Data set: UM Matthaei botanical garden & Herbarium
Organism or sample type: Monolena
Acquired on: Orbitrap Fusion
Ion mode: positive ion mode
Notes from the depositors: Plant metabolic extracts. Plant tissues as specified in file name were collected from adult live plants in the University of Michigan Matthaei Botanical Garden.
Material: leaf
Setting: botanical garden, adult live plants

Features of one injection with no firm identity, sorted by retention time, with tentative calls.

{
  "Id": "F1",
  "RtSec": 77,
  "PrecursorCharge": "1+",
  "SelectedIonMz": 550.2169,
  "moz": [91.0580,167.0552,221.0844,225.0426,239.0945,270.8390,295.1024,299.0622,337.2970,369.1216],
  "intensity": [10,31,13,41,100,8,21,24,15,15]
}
Reads as siloxane background ion.

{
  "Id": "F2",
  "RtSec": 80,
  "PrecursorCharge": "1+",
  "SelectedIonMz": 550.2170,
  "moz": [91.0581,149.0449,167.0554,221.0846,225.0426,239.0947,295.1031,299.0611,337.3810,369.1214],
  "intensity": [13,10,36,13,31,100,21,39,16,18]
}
Reads as siloxane background ion.

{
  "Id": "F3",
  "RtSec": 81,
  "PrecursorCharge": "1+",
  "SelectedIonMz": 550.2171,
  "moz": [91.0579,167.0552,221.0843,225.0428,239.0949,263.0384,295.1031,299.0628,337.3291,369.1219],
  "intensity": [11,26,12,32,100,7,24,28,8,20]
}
Reads as siloxane background ion.

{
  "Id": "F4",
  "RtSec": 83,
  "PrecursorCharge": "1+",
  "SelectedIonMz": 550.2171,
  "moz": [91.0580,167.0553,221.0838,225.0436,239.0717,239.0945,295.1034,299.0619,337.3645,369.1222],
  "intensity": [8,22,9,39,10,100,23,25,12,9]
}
Reads as siloxane background ion.

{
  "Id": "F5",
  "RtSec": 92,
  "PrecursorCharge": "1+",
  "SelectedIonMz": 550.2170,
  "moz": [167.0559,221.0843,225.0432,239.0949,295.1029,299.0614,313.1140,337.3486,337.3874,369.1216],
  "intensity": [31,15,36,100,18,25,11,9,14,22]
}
Reads as siloxane background ion.

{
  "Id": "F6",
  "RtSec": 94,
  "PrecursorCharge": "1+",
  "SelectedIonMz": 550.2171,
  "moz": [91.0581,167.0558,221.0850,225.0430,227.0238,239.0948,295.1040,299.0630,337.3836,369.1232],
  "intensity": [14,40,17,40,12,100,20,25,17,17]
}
Reads as siloxane background ion.

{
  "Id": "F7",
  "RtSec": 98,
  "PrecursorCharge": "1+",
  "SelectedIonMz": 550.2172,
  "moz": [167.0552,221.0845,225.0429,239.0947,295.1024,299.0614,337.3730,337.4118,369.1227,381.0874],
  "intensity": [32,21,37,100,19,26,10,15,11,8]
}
Reads as siloxane background ion.

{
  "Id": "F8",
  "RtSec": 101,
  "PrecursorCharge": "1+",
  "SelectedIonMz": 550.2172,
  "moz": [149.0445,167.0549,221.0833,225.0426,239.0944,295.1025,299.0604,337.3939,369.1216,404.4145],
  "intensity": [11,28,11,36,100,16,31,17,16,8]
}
Reads as siloxane background ion.

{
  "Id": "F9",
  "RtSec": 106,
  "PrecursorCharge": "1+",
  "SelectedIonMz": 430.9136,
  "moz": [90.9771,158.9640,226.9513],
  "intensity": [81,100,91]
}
Likely salt cluster ion: C6H6O12Na7+.

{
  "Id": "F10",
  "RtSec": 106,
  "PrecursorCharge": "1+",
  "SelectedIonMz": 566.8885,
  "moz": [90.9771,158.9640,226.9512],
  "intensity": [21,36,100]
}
Reads as inorganic or metal-containing ion.

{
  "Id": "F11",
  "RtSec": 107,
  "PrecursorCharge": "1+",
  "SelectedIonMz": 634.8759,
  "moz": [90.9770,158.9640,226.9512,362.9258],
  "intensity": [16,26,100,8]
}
Reads as inorganic or metal-containing ion.

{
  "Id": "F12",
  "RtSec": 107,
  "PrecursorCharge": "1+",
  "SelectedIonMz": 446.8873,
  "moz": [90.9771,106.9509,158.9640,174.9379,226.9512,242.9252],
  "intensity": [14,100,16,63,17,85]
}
Reads as inorganic or metal-containing ion.

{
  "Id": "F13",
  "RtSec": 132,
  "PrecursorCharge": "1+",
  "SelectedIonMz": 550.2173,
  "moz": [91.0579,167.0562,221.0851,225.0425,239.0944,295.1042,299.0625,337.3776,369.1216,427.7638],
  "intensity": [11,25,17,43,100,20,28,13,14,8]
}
Reads as siloxane background ion.

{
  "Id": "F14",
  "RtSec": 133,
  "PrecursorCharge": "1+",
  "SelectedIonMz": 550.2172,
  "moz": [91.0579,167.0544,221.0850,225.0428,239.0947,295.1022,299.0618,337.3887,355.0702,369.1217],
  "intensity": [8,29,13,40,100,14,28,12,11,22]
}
Reads as siloxane background ion.

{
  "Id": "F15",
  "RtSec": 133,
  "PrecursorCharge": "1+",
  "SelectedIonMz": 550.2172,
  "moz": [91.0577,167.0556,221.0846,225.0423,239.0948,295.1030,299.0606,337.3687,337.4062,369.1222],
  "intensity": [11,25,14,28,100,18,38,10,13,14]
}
Reads as siloxane background ion.

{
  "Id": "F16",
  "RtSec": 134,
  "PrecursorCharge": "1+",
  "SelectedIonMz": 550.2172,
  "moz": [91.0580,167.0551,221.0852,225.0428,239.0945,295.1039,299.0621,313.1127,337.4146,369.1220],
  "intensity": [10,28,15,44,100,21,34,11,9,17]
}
Reads as siloxane background ion.

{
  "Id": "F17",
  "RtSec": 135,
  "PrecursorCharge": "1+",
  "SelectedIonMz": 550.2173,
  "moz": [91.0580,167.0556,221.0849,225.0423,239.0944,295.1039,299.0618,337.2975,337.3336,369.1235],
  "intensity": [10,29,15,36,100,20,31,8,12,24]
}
Reads as siloxane background ion.

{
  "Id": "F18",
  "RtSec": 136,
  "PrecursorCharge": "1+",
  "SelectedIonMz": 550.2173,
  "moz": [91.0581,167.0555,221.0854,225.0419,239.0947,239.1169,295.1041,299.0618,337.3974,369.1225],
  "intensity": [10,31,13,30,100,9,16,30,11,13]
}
Reads as siloxane background ion.

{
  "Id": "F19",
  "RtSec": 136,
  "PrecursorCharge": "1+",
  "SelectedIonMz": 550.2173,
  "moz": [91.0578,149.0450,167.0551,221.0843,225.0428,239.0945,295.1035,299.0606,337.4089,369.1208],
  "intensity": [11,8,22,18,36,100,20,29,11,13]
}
Reads as siloxane background ion.

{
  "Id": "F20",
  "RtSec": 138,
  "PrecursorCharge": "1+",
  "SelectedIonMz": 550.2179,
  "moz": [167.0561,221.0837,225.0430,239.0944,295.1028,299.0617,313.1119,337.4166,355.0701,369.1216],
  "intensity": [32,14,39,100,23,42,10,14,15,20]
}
Reads as siloxane background ion.

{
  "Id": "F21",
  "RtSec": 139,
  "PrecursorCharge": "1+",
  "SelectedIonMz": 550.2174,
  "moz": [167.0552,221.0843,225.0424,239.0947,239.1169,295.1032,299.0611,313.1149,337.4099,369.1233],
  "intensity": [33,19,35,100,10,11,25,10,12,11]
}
Reads as siloxane background ion.

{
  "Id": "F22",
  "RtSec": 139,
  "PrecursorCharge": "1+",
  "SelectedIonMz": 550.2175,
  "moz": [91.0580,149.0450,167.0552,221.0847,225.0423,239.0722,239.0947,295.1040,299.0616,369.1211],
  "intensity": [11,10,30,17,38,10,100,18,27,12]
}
Reads as siloxane background ion.

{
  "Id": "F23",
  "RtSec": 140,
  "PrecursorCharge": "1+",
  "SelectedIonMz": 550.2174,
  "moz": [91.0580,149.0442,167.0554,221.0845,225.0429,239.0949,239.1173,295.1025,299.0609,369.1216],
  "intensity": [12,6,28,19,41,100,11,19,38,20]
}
Reads as siloxane background ion.

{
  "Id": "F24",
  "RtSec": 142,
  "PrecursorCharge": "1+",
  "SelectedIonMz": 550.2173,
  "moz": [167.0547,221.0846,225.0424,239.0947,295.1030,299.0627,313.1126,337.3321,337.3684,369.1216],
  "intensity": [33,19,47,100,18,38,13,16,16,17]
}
Reads as siloxane background ion.

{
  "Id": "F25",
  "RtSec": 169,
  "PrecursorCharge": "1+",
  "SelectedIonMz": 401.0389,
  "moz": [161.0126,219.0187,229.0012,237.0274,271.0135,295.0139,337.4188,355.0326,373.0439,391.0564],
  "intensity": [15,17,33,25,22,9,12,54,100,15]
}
Reads as metal adduct ion.

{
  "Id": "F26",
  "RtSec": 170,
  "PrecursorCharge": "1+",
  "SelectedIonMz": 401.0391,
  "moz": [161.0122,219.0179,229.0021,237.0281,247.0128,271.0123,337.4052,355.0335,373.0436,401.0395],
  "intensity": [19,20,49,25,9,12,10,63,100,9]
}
Reads as metal adduct ion.

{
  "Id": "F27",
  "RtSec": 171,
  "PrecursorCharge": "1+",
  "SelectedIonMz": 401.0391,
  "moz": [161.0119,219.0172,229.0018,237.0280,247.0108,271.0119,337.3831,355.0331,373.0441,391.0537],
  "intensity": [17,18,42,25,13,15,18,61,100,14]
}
Reads as metal adduct ion.

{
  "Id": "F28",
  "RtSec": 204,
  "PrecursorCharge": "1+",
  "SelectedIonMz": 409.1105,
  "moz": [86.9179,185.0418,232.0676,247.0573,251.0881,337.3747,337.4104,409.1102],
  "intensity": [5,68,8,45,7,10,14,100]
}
Main product ions: 247.0573 C11H12NaO5+, 185.0418 C6H10NaO5+. Tentative composition C17H22NaO10+.

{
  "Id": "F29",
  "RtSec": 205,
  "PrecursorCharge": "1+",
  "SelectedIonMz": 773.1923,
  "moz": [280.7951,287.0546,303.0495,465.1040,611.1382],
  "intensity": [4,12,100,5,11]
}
Assigned ions: 303.0495 C15H11O7+, 287.0546 C15H11O6+. Likely formula C36H37O19 ([M]+, ion C36H37O19+). Likely class: Flavonoids.
Structure candidates for C36H37O19 [M]+, most likely first: O=C(C=Cc1ccc(O)cc1)OCC1OC(Oc2cc3c(OC4OC(CO)C(O)C(O)C4O)cc(O)cc3[o+]c2-c2cc(O)c(O)c(O)c2)C(O)C(O)C1O (0.10) | other (0.90)

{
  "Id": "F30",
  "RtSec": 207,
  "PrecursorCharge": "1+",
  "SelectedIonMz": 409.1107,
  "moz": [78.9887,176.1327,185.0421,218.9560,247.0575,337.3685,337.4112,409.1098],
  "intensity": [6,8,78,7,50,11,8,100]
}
Tentative composition C17H22NaO10+.
